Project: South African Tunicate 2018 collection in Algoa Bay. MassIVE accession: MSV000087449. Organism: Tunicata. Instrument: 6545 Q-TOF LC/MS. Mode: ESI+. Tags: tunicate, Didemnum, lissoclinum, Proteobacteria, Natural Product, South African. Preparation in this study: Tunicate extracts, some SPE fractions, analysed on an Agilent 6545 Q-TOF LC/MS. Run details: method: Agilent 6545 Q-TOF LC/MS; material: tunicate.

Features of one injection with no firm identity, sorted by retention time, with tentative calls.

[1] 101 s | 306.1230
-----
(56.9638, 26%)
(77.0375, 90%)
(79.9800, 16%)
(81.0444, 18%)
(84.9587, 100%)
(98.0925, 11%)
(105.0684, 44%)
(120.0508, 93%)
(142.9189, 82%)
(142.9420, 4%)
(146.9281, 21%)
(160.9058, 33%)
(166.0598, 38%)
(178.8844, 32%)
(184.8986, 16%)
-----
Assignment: Composition C15H22ClNNaO2+; not identified further. Another ion of the same compound would help confirm this. Much of the strong signal is not assigned to this ion.

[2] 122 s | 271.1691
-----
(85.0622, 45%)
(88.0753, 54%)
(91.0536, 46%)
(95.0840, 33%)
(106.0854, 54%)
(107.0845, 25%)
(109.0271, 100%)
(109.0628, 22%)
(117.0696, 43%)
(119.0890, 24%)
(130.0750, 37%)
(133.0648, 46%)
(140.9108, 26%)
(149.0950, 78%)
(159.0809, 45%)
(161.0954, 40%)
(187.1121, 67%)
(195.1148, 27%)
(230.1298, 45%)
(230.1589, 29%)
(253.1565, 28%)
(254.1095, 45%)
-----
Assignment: Tentative composition C18H23O2+.

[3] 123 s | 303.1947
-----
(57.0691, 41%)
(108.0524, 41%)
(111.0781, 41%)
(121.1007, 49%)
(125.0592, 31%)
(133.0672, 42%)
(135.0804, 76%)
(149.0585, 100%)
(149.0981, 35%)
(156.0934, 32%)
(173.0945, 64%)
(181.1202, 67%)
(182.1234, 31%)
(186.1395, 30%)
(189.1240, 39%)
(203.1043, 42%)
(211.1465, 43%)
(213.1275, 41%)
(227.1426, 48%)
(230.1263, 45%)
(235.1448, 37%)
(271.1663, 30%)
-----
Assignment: Composition C19H27O3+; not identified further. This scan alone may not settle the call. Much of the strong signal is not assigned to this ion.

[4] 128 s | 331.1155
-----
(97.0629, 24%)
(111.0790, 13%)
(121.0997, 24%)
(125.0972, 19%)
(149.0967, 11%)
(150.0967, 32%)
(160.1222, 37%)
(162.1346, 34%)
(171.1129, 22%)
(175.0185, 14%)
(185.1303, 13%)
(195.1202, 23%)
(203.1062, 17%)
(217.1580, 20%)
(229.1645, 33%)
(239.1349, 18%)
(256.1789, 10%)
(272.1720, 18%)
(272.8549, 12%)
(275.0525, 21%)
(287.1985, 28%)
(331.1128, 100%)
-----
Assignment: Tentative composition C16H20NaO6+.

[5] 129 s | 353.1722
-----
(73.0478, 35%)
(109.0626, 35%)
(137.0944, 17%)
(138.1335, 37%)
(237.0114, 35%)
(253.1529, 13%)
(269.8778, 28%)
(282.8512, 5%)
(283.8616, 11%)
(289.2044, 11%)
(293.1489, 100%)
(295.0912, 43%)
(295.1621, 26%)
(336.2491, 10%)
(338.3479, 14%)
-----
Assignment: Tentative composition C20H26NaO4+. This scan alone may not settle the call. Much of the strong signal is not assigned to this ion.

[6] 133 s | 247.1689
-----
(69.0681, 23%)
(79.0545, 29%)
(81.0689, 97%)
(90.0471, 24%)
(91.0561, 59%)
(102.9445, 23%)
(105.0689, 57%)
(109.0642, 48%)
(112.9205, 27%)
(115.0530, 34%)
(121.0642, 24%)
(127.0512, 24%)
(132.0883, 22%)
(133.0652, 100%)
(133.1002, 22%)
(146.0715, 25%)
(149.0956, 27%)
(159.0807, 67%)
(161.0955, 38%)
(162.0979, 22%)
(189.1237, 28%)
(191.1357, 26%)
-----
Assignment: Tentative composition C16H23O2+.
Peak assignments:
- 79.0545 C6H7+ (C10H16O2 lost)
- 81.0689 C6H9+ (C10H14O2 lost)
- 90.0471 C7H6+•
- 105.0689 C8H9+ (C8H14O2 lost)
- 109.0642 C7H9O+ (C9H14O lost)
- 121.0642 C8H9O+ (C8H14O lost)
- 133.0652 C9H9O+ (C7H14O lost)
- 133.1002 C10H13+ (C6H10O2 lost)
- 146.0715 C10H10O+•
- 149.0956 C10H13O+ (C6H10O lost)
- 159.0807 C11H11O+ (C5H12O lost)
- 161.0955 C11H13O+ (C5H10O lost)

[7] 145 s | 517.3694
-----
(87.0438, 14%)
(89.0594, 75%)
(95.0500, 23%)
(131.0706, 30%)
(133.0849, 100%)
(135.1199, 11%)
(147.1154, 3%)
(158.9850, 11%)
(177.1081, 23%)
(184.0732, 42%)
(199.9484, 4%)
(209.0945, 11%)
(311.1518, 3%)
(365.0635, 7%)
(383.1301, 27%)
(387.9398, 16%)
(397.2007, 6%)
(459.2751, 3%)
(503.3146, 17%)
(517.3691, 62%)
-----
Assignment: By mass alone: 131.0706 C6H11O3+, 95.0500 C6H7O+, 89.0594 C4H9O2+, 87.0438 C4H7O2+. Possible markers: 89.0594 (polyethylene glycol unit). No formula scored well. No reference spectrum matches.

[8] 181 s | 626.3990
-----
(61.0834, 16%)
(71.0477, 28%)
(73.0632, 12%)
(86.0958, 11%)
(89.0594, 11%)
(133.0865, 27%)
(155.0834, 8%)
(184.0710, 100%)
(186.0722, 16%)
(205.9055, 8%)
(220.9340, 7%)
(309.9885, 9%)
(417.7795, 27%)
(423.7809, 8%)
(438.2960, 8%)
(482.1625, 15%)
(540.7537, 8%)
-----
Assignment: By mass alone: 133.0865 C6H13O3+, 89.0594 C4H9O2+, 86.0958 C5H12N+. Possible markers: 133.0865 (polyethylene glycol unit). No formula scored well. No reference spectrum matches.

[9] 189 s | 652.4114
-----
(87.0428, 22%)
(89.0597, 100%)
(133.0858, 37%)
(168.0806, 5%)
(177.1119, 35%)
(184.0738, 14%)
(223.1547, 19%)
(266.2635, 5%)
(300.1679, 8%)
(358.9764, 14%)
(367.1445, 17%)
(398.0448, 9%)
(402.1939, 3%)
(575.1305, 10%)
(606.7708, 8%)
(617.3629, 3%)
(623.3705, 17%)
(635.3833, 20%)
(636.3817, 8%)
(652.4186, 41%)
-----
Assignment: Likely HO-PEG14-OH, OCCOCCOCCOCCOCCOCCOCCOCCOCCOCCOCCOCCOCCOCCO (C28H58O15, [M+NH4]+).
Peak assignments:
- 89.0597 C4H9O2+ (piece *CCOCCO)
- 133.0858 C6H13O3+ (piece *CCOCCOCCO)
- 168.0806 C12H10N+
- 177.1119 C8H17O4+ (piece *CCOCCOCCOCCO)
- 184.0738 C9H12O4+•
- 223.1547 C10H23O5+ (piece *CCOCCOCCOCCOCCO)
- 635.3833 C28H59O15+ (NH3 lost)
- 636.3817 C27H58NO15+ (CH4 lost)
- 652.4186 precursor
Structure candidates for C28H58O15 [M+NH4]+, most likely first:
- HO-PEG14-OH, OCCOCCOCCOCCOCCOCCOCCOCCOCCOCCOCCOCCOCCOCCO 0.87
- none of these 0.13

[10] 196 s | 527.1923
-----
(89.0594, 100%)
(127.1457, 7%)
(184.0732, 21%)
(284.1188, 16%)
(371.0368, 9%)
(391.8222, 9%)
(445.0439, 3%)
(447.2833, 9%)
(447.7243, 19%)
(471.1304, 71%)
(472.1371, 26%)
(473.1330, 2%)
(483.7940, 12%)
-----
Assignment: Neutral losses: C4H8 to 471.1304. Candidate ion formulas, none certain: C28H31O10+ 0.58. If right, neutral C28H30O10, [M+H]+. If C28H31O10+: fragments: 471.1304 C24H23O10+, 89.0594 C4H9O2+. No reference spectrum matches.

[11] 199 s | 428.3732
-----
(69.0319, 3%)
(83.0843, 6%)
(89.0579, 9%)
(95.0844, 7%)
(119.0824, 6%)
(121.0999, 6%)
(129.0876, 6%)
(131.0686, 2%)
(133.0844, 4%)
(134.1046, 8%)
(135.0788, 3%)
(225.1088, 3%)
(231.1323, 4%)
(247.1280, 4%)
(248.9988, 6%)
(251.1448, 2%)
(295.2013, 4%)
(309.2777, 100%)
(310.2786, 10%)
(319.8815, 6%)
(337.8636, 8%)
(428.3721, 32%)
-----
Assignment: Composition C25H50NO4+; not identified further. This scan alone may not settle the call.
Peak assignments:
- 309.2777 C20H37O2+ (C5H13NO2 lost)
- 428.3721 precursor

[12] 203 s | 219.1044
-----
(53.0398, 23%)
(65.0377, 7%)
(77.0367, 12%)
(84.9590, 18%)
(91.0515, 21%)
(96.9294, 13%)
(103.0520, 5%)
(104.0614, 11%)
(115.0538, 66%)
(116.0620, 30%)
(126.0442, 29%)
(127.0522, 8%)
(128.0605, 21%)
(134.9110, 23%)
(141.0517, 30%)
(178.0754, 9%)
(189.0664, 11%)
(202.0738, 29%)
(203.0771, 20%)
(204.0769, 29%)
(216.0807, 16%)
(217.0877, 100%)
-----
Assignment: No formula scored well. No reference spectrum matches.

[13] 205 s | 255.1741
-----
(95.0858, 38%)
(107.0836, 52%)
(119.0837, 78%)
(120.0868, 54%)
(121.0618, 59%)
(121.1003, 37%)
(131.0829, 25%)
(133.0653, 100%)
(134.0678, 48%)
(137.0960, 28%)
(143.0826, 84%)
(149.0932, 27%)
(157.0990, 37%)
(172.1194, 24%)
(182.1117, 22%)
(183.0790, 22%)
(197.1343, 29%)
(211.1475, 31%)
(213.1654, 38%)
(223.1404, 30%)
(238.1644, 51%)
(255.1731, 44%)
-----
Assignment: Tentative composition C18H23O+. Much of the strong signal is not assigned to this ion.

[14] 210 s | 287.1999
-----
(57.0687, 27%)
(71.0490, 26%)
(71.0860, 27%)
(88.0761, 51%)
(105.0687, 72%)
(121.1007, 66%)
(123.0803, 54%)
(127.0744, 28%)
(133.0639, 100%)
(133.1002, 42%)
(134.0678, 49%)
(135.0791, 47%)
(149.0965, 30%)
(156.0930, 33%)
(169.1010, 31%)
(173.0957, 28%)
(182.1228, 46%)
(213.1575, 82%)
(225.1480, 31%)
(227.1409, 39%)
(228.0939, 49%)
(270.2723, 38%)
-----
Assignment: Tentative composition C19H27O2+.

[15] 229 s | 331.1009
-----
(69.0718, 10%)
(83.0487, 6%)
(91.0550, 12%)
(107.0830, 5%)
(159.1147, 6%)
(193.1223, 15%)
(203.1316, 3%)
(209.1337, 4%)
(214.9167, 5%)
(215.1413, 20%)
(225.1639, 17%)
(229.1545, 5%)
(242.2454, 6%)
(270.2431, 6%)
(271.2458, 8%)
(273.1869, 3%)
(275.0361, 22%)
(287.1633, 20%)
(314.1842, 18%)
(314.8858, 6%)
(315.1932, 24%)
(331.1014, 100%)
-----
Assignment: By mass alone: 91.0550 C7H7+. Possible markers: 91.0550 (benzyl or tropylium). No formula scored well. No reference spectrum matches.

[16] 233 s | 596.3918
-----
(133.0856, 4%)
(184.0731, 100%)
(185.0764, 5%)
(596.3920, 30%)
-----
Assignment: Tentatively the lipid PC 21:0;O (C29H58NO9P, [M+H]+).
Peak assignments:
- 184.0731 C5H15NO4P+
- 596.3920 precursor

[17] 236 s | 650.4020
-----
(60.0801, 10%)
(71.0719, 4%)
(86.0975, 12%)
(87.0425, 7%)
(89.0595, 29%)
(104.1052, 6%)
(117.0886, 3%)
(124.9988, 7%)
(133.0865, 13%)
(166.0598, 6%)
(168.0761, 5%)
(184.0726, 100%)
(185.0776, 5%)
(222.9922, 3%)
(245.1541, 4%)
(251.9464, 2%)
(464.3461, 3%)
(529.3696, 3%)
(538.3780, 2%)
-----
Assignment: Probably PC 24:2;O2, C32H60NO10P, as [M+H]+.
Peak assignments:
- 60.0801 C3H10N+
- 89.0595 C4H9O2+
- 124.9988 C2H6O4P+
- 133.0865 C6H13O3+
- 184.0726 C5H15NO4P+
- 245.1541 C16H21O2+

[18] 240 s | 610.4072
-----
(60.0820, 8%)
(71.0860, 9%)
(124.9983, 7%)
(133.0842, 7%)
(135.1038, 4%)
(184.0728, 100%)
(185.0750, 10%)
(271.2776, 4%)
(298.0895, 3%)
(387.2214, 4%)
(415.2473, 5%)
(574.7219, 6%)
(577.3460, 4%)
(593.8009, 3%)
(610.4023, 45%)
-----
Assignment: Tentatively the lipid PC 22:0;O (C30H60NO9P, [M+H]+). This scan alone may not settle the call.
Peak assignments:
- 71.0860 C5H11+
- 184.0728 C5H15NO4P+
- 415.2473 C18H40O8P+ (C12H21NO lost)
- 610.4023 precursor

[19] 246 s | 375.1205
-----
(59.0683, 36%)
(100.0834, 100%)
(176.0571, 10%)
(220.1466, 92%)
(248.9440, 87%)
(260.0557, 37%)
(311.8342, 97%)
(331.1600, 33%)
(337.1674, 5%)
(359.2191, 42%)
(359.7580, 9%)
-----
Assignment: Composition C18H24KO6+; not identified further. Another ion of the same compound would help confirm this. Much of the strong signal is not assigned to this ion.

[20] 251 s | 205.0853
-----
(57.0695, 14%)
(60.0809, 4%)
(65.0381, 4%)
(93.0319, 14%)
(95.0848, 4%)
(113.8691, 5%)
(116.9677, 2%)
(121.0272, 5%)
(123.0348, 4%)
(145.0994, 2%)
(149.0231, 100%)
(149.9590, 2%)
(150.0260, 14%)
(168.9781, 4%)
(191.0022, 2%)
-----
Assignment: Composition C12H13O3+; not identified further. This scan alone may not settle the call.
Peak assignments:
- 57.0695 C4H9+ (C8H4O3 lost)
- 65.0381 C5H5+ (C7H8O3 lost)
- 149.0231 C8H5O3+ (C4H8 lost)
Structure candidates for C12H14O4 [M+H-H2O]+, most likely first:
- Monobutyl phthalate, CCCCOC(=O)c1ccccc1C(=O)O 0.17
- none of these 0.83

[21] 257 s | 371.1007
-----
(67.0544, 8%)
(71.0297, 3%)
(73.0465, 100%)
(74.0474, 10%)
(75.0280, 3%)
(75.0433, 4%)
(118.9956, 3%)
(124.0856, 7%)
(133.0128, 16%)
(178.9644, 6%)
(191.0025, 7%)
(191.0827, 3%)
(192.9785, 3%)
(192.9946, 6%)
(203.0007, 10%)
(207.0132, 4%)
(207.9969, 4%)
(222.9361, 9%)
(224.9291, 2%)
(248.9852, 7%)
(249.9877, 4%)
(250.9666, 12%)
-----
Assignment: Likely siloxane background ion.

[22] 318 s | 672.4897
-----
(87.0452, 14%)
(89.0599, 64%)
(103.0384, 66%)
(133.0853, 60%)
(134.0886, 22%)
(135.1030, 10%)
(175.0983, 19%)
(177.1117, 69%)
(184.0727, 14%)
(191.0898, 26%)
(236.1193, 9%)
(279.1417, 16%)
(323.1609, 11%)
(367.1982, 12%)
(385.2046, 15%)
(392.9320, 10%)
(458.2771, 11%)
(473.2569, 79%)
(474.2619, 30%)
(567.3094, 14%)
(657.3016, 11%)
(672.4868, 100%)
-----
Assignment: Tentative composition C33H70NO12+.
Peak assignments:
- 89.0599 C4H9O2+
- 103.0384 C4H7O3+
- 133.0853 C6H13O3+
- 175.0983 C11H13NO+•
- 177.1117 C8H17O4+
- 184.0727 C9H12O4+•
- 236.1193 C17H16O+•
- 367.1982 C19H29NO6+•
- 385.2046 C16H33O10+
- 473.2569 C20H41O12+ (C13H29N lost)
- 672.4868 precursor
